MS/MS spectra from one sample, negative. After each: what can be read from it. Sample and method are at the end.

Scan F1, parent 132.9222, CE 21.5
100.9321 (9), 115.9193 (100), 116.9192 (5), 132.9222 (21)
Likely inorganic or metal-containing ion. This scan alone may not settle the call. Observed at 1 s.

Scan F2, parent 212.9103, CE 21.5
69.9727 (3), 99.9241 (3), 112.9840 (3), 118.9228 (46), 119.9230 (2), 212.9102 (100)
Likely inorganic or metal-containing ion. Observed at 1 s.

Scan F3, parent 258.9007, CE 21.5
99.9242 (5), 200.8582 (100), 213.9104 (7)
Likely inorganic or metal-containing ion. Observed at 1 s.

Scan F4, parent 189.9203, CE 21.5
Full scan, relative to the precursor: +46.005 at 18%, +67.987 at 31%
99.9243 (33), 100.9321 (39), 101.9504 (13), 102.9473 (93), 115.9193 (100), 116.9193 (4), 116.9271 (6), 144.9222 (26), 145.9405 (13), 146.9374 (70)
Likely inorganic or metal-containing ion. Observed at 1 s.

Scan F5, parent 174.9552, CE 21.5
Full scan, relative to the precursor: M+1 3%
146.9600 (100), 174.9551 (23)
Likely inorganic or metal-containing ion. Observed at 1 s.

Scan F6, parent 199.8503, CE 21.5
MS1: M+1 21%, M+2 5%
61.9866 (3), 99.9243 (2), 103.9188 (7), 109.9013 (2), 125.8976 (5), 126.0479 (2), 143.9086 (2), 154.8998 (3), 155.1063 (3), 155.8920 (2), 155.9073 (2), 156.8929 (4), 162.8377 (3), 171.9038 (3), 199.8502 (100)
Likely inorganic or metal-containing ion. Observed at 2 s.

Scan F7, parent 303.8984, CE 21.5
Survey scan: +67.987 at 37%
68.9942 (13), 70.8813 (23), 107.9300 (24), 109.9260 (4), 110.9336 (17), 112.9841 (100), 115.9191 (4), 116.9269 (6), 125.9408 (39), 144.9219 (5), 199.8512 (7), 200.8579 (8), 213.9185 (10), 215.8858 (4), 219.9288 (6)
Likely inorganic or metal-containing ion. Observed at 2 s.

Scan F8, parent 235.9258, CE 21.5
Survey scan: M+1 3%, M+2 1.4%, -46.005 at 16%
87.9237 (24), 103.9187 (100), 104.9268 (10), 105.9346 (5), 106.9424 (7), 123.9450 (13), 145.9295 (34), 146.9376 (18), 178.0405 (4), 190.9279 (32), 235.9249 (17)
Likely inorganic or metal-containing ion. Observed at 2 s.

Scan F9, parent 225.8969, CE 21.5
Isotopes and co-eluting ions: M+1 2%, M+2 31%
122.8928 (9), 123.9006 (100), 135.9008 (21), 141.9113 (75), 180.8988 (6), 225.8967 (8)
Likely inorganic or metal-containing ion. Observed at 3 s.

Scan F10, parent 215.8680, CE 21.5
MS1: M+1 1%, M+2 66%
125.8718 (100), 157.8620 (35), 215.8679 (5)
Likely inorganic or metal-containing ion. Observed at 3 s.

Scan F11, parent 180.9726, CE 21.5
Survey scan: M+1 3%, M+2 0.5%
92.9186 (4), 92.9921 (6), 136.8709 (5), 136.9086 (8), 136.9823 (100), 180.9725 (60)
Likely inorganic or metal-containing ion. Observed at 3 s.

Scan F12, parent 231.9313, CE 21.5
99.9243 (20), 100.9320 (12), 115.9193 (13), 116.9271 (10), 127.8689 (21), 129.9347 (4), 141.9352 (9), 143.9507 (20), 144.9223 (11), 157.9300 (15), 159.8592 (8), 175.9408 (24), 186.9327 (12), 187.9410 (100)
Likely inorganic or metal-containing ion. Observed at 3 s.

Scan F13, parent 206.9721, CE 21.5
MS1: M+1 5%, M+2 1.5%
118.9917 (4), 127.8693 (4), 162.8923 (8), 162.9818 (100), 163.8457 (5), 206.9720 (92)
Likely inorganic or metal-containing ion. Observed at 3 s.

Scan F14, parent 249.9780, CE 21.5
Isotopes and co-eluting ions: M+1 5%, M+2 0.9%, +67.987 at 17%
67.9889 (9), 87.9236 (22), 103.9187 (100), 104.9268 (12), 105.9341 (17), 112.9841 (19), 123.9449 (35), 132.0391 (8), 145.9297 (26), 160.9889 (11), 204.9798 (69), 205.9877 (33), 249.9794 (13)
Likely inorganic or metal-containing ion. Observed at 3 s.

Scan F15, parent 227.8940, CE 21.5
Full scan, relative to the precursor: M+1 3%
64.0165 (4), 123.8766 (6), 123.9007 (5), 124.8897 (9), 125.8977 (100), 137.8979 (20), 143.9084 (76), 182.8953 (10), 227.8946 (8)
Likely inorganic or metal-containing ion. Observed at 3 s.

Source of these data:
Source: Solanum lycopersicum
Mass spectrometer: Thermo Q Exactive Plus Orbitrap
Study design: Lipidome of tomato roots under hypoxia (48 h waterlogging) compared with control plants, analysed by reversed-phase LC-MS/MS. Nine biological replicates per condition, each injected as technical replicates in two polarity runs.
Run details: treatment: control (no waterlogging); extract: isopropanol/chloroform/methanol lipid extraction; material: roots; method: C30 reversed phase, negative mode; strain: Moneymaker
Data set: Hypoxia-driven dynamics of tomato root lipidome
